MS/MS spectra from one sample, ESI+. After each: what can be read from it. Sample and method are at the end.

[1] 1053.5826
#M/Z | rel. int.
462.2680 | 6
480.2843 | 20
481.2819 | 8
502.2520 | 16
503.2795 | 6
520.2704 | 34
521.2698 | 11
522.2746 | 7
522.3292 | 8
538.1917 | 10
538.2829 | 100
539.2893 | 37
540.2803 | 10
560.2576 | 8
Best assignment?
Composition C52H90N2NaO14S2+; not identified further. Some main peaks are unassigned, so the spectrum may be mixed. RT 4.5 min.

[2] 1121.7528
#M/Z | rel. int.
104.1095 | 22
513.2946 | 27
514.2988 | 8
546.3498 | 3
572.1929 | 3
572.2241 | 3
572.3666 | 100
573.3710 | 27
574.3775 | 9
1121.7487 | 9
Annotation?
Composition C56H112N2NaO14P2+; not identified further. Another ion of the same compound would help confirm this. Some main peaks are unassigned, so the spectrum may be mixed. RT 6.6 min.

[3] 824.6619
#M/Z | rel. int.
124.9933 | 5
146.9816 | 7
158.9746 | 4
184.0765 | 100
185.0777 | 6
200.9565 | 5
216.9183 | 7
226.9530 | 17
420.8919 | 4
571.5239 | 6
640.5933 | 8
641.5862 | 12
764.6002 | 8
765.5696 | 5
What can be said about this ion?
A weak lead: SM 43:4;O2, C48H91N2O6P, [M+H]+. The selected precursor is its M+1 isotope peak. RT 8.6 min.

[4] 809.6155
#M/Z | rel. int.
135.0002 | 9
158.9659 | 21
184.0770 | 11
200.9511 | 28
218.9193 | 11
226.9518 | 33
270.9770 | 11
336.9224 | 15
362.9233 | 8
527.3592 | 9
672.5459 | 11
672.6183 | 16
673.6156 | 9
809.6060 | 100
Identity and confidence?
Ion formula probably C47H87NO7P+. The selected precursor is its M+1 isotope peak. RT 9.8 min.

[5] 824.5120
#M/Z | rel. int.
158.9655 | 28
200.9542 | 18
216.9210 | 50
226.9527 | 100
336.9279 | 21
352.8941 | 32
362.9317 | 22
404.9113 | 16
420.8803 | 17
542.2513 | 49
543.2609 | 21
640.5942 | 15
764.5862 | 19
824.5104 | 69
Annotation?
Ion formula probably C46H76NNaO8P+. Another ion of the same compound would help confirm this. Some main peaks are unassigned, so the spectrum may be mixed. RT 12.2 min.

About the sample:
Source given for the study: animalia
Acquired on: maXis
Preparation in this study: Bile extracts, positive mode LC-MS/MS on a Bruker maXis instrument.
Material: bile
Method: positive mode LC-MS/MS, maXis
Dataset: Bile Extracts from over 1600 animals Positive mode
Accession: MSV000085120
